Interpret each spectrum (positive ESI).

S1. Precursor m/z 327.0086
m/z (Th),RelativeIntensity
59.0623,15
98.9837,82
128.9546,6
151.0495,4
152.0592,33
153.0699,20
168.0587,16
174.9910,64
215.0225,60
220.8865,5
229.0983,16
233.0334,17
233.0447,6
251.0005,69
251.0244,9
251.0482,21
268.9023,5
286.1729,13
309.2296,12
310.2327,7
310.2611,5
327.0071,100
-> Ion C9H19Cl3O4P+, likely [M+H]+ of C9H18Cl3O4P; structure open. Class: Organic phosphoric acids and derivatives. tR 7 s.
Candidates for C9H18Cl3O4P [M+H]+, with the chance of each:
- Tris(1-chloro-2-propyl)phosphate, CC(CCl)OP(=O)(OC(C)CCl)OC(C)CCl: 21%
- Tris(3-chloropropyl) phosphate, O=P(OCCCCl)(OCCCCl)OCCCCl: 3%
- other: 76%

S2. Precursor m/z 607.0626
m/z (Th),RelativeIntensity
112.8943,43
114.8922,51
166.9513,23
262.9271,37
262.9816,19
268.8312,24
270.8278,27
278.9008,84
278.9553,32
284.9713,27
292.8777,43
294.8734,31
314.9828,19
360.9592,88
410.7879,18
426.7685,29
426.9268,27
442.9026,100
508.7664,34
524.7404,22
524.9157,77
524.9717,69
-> Reads as inorganic or metal-containing ion. This scan alone may not settle the call. tR 23 s.

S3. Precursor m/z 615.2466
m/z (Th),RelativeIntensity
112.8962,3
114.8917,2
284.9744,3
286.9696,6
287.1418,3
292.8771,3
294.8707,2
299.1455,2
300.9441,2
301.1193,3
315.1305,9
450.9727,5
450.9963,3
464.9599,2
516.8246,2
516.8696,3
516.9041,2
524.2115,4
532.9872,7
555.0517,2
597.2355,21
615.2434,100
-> Composition C33H35N4O8+; not identified further. This scan alone may not settle the call. tR 23 s.

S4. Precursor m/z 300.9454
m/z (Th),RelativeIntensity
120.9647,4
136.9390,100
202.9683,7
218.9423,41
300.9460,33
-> Reads as inorganic or metal-containing ion. tR 24 s.

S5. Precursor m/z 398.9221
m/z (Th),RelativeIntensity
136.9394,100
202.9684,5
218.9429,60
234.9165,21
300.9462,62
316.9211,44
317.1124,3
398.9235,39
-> Reads as inorganic or metal-containing ion. tR 24 s.

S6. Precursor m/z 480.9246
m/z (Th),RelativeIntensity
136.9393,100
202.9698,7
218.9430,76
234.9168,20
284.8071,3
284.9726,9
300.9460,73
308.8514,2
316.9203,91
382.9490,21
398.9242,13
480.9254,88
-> Reads as inorganic or metal-containing ion. tR 25 s.

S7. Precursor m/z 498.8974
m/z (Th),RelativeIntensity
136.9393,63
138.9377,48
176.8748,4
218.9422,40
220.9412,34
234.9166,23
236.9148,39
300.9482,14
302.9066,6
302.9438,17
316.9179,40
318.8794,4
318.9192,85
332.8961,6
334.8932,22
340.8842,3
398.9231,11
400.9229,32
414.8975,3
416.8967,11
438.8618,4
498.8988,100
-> Reads as inorganic or metal-containing ion. tR 25 s.

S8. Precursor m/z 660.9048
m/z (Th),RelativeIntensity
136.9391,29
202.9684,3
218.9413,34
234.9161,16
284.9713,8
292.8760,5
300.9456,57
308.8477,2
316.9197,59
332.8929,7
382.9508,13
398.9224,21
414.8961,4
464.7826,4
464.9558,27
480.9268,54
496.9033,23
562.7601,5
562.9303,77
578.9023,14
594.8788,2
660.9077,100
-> Reads as inorganic or metal-containing ion. tR 26 s.

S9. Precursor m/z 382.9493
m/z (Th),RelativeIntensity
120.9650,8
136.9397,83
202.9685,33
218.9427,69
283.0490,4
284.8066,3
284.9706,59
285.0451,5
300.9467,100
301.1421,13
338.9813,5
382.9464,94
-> Reads as inorganic or metal-containing ion. tR 27 s.

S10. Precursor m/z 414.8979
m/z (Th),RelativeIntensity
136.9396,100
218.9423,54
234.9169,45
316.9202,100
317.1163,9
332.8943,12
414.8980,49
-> Reads as inorganic or metal-containing ion. tR 27 s.

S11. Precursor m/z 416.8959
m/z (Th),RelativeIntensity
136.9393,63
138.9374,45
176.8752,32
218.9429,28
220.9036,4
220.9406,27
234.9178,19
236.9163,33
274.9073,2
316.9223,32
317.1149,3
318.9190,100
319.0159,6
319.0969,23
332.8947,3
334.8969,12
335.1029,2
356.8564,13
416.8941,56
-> Reads as inorganic or metal-containing ion. tR 27 s.

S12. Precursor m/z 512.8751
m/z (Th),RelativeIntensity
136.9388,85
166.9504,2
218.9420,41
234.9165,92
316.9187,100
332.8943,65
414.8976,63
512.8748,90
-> Reads as inorganic or metal-containing ion. tR 27 s.

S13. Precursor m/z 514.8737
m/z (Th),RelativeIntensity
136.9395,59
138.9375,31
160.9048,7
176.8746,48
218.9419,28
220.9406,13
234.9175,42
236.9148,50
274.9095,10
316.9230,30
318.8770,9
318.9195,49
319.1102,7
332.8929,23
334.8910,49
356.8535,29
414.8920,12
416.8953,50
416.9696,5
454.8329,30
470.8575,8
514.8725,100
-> Reads as inorganic or metal-containing ion. tR 28 s.

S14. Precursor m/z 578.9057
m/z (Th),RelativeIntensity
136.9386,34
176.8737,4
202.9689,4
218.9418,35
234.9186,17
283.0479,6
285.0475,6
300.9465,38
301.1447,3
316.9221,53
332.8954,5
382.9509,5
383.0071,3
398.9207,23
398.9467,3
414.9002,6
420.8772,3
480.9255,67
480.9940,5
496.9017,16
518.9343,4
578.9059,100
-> Reads as inorganic or metal-containing ion. tR 28 s.

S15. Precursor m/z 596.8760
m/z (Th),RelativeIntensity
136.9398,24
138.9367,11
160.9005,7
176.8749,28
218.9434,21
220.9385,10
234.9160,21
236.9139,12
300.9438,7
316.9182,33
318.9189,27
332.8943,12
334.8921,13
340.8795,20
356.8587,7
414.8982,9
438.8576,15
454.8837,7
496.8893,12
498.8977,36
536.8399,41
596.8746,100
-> Reads as inorganic or metal-containing ion. tR 28 s.

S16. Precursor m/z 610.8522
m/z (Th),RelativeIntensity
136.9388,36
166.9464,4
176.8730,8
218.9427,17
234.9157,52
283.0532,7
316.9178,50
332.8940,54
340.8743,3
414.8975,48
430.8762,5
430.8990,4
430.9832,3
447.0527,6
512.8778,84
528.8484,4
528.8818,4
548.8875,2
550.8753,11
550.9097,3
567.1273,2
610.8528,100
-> Reads as inorganic or metal-containing ion. tR 28 s.

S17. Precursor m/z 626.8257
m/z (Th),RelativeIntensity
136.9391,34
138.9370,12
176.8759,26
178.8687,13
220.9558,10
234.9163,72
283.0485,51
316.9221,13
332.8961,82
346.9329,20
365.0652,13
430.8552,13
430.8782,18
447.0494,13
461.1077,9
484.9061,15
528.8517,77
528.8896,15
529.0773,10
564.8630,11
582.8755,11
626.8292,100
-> Reads as inorganic or metal-containing ion. This scan alone may not settle the call. tR 28 s.

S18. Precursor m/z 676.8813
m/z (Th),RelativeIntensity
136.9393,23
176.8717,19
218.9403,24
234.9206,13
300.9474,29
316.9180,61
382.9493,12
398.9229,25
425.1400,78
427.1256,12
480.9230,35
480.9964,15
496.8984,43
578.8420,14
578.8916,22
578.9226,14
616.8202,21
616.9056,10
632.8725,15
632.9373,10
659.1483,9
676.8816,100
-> Reads as inorganic or metal-containing ion. This scan alone may not settle the call. tR 28 s.

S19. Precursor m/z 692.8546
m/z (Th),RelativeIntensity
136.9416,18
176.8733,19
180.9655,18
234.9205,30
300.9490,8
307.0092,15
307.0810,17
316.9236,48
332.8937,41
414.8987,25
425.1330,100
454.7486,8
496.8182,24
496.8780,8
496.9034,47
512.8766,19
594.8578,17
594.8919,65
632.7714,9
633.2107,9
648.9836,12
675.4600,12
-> Reads as inorganic or metal-containing ion. This scan alone may not settle the call. tR 28 s.

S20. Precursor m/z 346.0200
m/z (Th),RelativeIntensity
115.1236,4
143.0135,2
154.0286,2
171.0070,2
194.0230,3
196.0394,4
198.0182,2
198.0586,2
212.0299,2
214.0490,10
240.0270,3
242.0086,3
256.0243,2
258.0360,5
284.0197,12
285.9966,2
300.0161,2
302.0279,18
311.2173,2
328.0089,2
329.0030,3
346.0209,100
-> Reads as metal adduct ion. tR 32 s.

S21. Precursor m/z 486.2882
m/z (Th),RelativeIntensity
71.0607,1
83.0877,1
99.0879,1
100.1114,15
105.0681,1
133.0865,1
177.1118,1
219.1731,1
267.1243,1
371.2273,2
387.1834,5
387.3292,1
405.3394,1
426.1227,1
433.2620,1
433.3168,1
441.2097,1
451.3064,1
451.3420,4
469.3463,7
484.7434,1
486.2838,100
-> Low-mass fragments fit 133.0865 C6H13O3+, 100.1114 C6H14N+, 71.0607 C3H7N2+. tR 32 s.

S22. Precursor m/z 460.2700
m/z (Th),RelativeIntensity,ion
107.0857,2,
119.0852,48,C9H11+
129.0547,2,
135.0794,15,C9H11O+
147.0640,2,
281.1378,9,C15H21O5+ loss of C11H17NO
295.1154,2,
397.2004,1,
415.2111,67,C24H31O6+ loss of C2H7N
443.2074,8,
460.2685,100,precursor
-> Ion formula probably C26H38NO6+. tR 38 s.

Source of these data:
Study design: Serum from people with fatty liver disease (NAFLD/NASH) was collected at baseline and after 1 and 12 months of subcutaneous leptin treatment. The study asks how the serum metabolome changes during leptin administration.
This injection: run type: pooled QC; method: positive mode QTOF
Project: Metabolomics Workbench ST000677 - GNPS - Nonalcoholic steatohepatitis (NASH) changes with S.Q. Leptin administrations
Tags: Metabolomics Workbench, ST000677, MS analysis
Repository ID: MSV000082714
